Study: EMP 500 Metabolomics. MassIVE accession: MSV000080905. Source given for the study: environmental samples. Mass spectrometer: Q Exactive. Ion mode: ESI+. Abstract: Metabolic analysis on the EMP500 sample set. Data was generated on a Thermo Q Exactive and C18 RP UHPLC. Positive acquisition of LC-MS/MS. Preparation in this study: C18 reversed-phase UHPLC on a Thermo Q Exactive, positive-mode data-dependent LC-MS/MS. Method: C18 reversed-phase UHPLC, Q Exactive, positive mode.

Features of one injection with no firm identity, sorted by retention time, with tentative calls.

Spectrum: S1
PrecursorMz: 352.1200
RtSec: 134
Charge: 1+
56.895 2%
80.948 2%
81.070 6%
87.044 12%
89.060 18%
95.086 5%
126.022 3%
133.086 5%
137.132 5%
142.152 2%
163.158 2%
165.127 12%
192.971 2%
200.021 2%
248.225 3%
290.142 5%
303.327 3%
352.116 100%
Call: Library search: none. Candidate ion formulas, none certain: C17H22NO5S+ (60% of fragment height). Fragments with one fitting formula: 137.132 C10H17+, 133.086 C6H13O3+, 95.086 C7H11+, 89.060 C4H9O2+, 87.044 C4H7O2+, 81.070 C6H9+. Possible markers: 133.086 (polyethylene glycol unit), 89.060 (polyethylene glycol unit).

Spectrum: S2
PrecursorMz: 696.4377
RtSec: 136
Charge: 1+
69.034 4%
70.065 3%
72.081 3%
79.015 3%
80.993 3%
81.070 6% = C6H9+
86.097 6%
87.044 19% = C4H7O2+
89.060 100% = C4H9O2+
95.085 12% = C7H11+
102.054 3%
131.070 7% = C6H11O3+
131.989 3%
133.086 57% = C6H13O3+
137.133 15% = C10H17+
138.136 5%
147.116 3%
164.050 3%
165.128 15% = C11H17O+
171.077 3%
175.098 3%
177.112 16% = C8H17O4+
183.138 29% = C11H19O2+
185.918 3%
315.872 3%
650.889 4%
Call: [M+NH4]+ of C30H62O16; best candidate, uncertain: HO-PEG15-OH, OCCOCCOCCOCCOCCOCCOCCOCCOCCOCCOCCOCCOCCOCCOCCO. Class: Organooxygen compounds.
Possible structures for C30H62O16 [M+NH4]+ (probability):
HO-PEG15-OH, OCCOCCOCCOCCOCCOCCOCCOCCOCCOCCOCCOCCOCCOCCOCCO, p=0.59
other, p=0.41

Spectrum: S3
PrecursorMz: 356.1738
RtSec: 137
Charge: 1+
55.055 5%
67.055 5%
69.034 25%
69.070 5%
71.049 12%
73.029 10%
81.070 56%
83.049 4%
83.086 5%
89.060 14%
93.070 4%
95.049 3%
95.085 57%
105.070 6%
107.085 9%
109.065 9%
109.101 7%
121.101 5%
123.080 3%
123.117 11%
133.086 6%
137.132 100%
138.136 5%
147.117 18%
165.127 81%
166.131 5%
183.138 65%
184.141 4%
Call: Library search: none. Candidate ion formulas, none certain: C14H30NO7S+ (97% of fragment height). Fragments with one fitting formula: 165.127 C11H17O+, 147.117 C11H15+, 137.132 C10H17+, 123.117 C9H15+, 109.101 C8H13+, 109.065 C7H9O+, 107.085 C8H11+, 105.070 C8H9+, 95.085 C7H11+, 89.060 C4H9O2+, 83.086 C6H11+, 81.070 C6H9+, 73.029 C3H5O2+, 71.049 C4H7O+, 69.070 C5H9+, 69.034 C4H5O+.

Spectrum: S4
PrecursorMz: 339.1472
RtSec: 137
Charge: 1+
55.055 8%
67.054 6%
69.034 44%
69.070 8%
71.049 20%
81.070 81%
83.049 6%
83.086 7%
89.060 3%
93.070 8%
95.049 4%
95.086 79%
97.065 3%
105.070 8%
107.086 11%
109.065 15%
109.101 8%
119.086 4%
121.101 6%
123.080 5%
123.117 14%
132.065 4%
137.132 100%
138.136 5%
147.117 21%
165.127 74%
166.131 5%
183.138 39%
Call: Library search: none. Candidate ion formulas, none certain: C14H27O7S+ (100% of fragment height). The first would be C14H26O7S as [M+H]+. Assuming C14H27O7S+: fragment formulas: 183.138 C11H19O2+, 165.127 C11H17O+, 147.117 C11H15+, 137.132 C10H17+, 123.117 C9H15+, 123.080 C8H11O+, 121.101 C9H13+, 119.086 C9H11+, 109.101 C8H13+, 109.065 C7H9O+, 107.086 C8H11+, 105.070 C8H9+, 95.086 C7H11+, 95.049 C6H7O+, 93.070 C7H9+, 83.086 C6H11+, 83.049 C5H7O+, 81.070 C6H9+, 71.049 C4H7O+, 69.070 C5H9+, 69.034 C4H5O+, 67.054 C5H7+, 55.055 C4H7+.

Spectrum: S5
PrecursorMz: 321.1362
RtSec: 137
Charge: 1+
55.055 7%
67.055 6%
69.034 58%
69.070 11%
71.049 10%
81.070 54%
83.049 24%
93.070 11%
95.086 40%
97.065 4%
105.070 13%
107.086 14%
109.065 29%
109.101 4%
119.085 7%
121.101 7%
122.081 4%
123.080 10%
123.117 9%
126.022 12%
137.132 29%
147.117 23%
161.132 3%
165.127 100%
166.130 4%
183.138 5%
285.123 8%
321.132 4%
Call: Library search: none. Candidate ion formulas, none certain: C17H22ClN2O2+ (97% of fragment height); C14H25O6S+ (93% of fragment height). The first would be C17H21ClN2O2 as [M+H]+. Assuming C17H22ClN2O2+: fragment formulas: 183.138 C11H19O2+, 165.127 C11H17O+, 147.117 C11H15+, 137.132 C10H17+, 123.117 C9H15+, 123.080 C8H11O+, 121.101 C9H13+, 119.085 C9H11+, 109.065 C7H9O+, 107.086 C8H11+, 105.070 C8H9+, 95.086 C7H11+, 93.070 C7H9+, 83.049 C5H7O+, 81.070 C6H9+, 71.049 C4H7O+, 69.070 C5H9+, 69.034 C4H5O+, 67.055 C5H7+, 55.055 C4H7+.

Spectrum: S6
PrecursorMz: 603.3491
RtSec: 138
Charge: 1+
56.050 13% = C3H6N+
70.066 9% = C4H8N+
81.071 8% = C6H9+
86.097 25% = C5H12N+
104.071 100% = C4H10NO2+
120.081 8% = C8H10N+
122.081 15% = C4H12NO3+
131.086 8% = C10H11+
132.066 13% = C5H10NO3+
133.101 8% = C10H13+
182.081 70% = C9H12NO3+
252.159 66% = C14H22NO3+
270.169 43%
282.170 67%
290.742 8%
300.181 27%
316.177 37%
334.185 14% = C15H28NO7+
384.257 9%
428.243 41% = C25H34NO5+
446.255 64% = C25H36NO6+
464.264 27% = C25H38NO7+
531.304 8%
549.316 24%
567.328 55% = C30H43N6O5+ (2 H2O lost)
568.335 12% = C30H44N6O5+•
585.338 83% = C30H45N6O6+ (H2O lost)
603.347 41% = C30H47N6O7+ (precursor)
Call: Ion C30H47N6O7+, likely [M+H]+ of C30H46N6O7; structure open. This scan alone may not settle the call.

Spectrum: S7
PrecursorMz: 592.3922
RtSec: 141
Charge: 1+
58.902 5%
70.066 8%
72.081 7%
86.097 31%
87.044 25% = C4H7O2+
89.060 100% = C4H9O2+
104.108 7%
133.086 82% = C6H13O3+
177.113 28% = C8H17O4+
189.121 6%
218.763 6%
303.366 7%
Call: Ion formula probably C26H58NO13+. Class: Organooxygen compounds.

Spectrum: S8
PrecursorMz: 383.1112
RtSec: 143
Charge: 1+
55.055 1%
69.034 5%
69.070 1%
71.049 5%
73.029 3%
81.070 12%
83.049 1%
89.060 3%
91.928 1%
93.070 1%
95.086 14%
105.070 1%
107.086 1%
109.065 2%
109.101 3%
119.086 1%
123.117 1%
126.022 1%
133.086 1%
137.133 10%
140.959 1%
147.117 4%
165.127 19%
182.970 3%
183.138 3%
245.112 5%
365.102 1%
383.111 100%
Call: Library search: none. Candidate ion formulas, none certain: C21H19O7+ (87% of fragment height); C13H23N2O9S+ (100% of fragment height); C15H20N4O6P+ (100% of fragment height). Assuming C21H19O7+: peaks explained: 365.102 C21H17O6+, 119.086 C9H11+, 109.065 C7H9O+, 107.086 C8H11+, 105.070 C8H9+, 95.086 C7H11+, 93.070 C7H9+, 89.060 C4H9O2+, 83.049 C5H7O+, 81.070 C6H9+, 73.029 C3H5O2+, 71.049 C4H7O+, 69.070 C5H9+, 69.034 C4H5O+, 55.055 C4H7+.

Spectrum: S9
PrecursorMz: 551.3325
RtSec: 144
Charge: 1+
108.081 2%
182.081 100% = C9H12NO3+
183.085 4%
184.097 2%
196.097 3%
208.097 7% = C11H14NO3+
236.128 6% = C13H18NO3+
237.136 7%
252.159 11% = C14H22NO3+
264.159 3%
270.170 2%
282.169 25% = C15H24NO4+
300.180 8% = C15H26NO5+
377.095 3%
411.265 2%
515.311 2%
533.322 27% = C29H45N2O7+ (H2O lost)
534.330 3%
551.333 57% = C29H47N2O8+ (precursor)
Call: Ion C29H47N2O8+, likely [M+H]+ of C29H46N2O8; structure open.

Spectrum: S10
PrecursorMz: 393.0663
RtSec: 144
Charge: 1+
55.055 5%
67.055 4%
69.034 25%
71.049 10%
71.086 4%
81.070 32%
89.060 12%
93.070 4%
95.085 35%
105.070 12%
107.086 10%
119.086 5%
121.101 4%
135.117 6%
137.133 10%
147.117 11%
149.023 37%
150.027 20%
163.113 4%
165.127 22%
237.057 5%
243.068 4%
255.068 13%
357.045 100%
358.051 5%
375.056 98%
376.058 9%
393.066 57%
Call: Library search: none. Candidate ion formulas, none certain: C18H18ClN2O4S+ (94% of fragment height). Precursor loses H2O to 375.056, 2 H2O to 357.045. Fragments with one fitting formula: 165.127 C11H17O+, 147.117 C11H15+, 137.133 C10H17+, 135.117 C10H15+, 107.086 C8H11+, 105.070 C8H9+, 95.085 C7H11+, 89.060 C4H9O2+, 81.070 C6H9+, 71.049 C4H7O+, 69.034 C4H5O+, 55.055 C4H7+.

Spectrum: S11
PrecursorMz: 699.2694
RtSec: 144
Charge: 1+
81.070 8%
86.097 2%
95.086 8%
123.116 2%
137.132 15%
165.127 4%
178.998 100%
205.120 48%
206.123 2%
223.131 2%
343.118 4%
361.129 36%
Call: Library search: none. Formula: undetermined. Fragments with one fitting formula: 137.132 C10H17+, 95.086 C7H11+, 81.070 C6H9+.

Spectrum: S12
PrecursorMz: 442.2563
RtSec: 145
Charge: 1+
60.081 5% = C3H10N+
73.029 3%
86.096 16% = C5H12N+
89.060 3%
104.107 91% = C5H14NO+
125.000 5% = C2H6O4P+
184.073 100% = C5H15NO4P+
185.077 3%
424.246 8% = C19H39NO7P+ (H2O lost)
442.256 23% = C19H41NO8P+ (precursor)
Call: Tentatively the lipid LPC 11:0;O (C19H40NO8P, [M+H]+).

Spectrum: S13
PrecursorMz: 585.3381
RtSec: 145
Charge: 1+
95.086 10% = C7H11+
96.045 6% = C5H6NO+
104.070 18% = C4H10NO2+
132.065 26% = C5H10NO3+
174.077 12% = C7H12NO4+
182.081 44% = C9H12NO3+
198.076 55% = C9H12NO4+
200.092 29% = C9H14NO4+
214.107 10% = C10H16NO4+
242.103 13% = C11H16NO5+
252.159 68% = C14H22NO3+
264.159 10% = C15H22NO3+
268.154 12% = C14H22NO4+
270.170 70% = C14H24NO4+
282.169 100% = C15H24NO4+
283.173 9%
286.165 45% = C14H24NO5+
298.165 13% = C15H24NO5+
300.180 63% = C15H26NO5+
316.175 39% = C15H26NO6+
428.247 5% = C18H38NO10+
445.275 6% = C18H41N2O10+
531.308 39% = C29H43N2O7+ (3 H2O lost)
549.316 60% = C29H45N2O8+ (2 H2O lost)
550.323 15% = C29H46N2O8+•
567.328 87% = C29H47N2O9+ (H2O lost)
568.334 11%
585.339 54% = C29H49N2O10+ (precursor)
Call: Ion formula probably C29H49N2O10+.

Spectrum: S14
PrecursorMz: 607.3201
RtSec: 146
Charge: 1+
59.050 2% = C3H7O+
70.066 2% = C4H8N+
86.097 2% = C5H12N+
87.044 4% = C4H7O2+
89.060 22%
133.086 14%
177.111 3%
191.213 2%
292.152 10%
297.036 2%
304.151 2%
322.162 44%
323.166 2%
338.156 3%
434.251 29%
435.253 2%
489.262 2%
520.757 2%
597.649 2%
607.320 100% = C30H44N6NaO6+ (precursor)
Call: Ion formula probably C30H44N6NaO6+. This ion alone may not settle the call.

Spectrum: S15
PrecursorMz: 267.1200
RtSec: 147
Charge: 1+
73.029 14% = C3H5O2+
89.060 13% = C4H9O2+
133.086 5% = C6H13O3+
193.084 3% = C9H14NaO3+ (C3H6O2 lost)
195.122 1%
209.078 21% = C9H14NaO4+ (C3H6O lost)
210.083 1%
235.094 1% = C11H16NaO4+ (CH4O lost)
239.149 2%
243.091 1%
249.110 5% = C12H18NaO4+ (H2O lost)
267.120 100% = C12H20NaO5+ (precursor)
Call: Ion formula probably C12H20NaO5+. This scan alone may not settle the call.

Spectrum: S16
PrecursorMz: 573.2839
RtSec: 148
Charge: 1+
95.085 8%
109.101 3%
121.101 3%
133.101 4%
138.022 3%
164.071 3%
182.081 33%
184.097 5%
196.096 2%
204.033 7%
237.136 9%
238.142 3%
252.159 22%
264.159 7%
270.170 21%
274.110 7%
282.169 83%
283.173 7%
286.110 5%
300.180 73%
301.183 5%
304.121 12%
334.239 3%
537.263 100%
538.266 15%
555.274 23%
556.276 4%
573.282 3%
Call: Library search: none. Formula: undetermined. Precursor loses H2O to 555.274, 2 H2O to 537.263. Fragments with one fitting formula: 95.085 C7H11+.

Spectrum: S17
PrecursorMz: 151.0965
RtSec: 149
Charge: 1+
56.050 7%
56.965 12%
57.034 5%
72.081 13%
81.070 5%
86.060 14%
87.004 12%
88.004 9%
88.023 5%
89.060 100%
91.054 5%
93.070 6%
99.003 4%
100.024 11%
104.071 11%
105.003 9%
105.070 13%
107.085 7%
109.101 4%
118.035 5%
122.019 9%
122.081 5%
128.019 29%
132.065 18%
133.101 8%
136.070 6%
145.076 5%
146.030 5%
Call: Ion C6H15O4+, likely [M+H]+ of C6H14O4; structure open. Much of the strong signal is not assigned to this ion.

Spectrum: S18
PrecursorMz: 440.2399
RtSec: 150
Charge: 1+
60.081 5% = C3H10N+
86.096 17% = C5H12N+
95.085 2%
104.107 100% = C5H14NO+
105.110 2%
125.000 6% = C2H6O4P+
184.073 99% = C5H15NO4P+
185.077 2%
257.175 2%
422.230 6% = C19H37NO7P+ (H2O lost)
440.241 23% = C19H39NO8P+ (precursor)
Call: Tentatively the lipid PC 11:0 (C19H38NO8P, [M+H]+).

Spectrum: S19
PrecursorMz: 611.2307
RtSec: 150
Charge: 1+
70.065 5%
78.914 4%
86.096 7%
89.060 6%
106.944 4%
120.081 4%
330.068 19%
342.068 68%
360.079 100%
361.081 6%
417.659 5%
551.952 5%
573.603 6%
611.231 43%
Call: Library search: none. Formula: undetermined. Fragments with one fitting formula: 89.060 C4H9O2+, 86.096 C5H12N+, 70.065 C4H8N+.
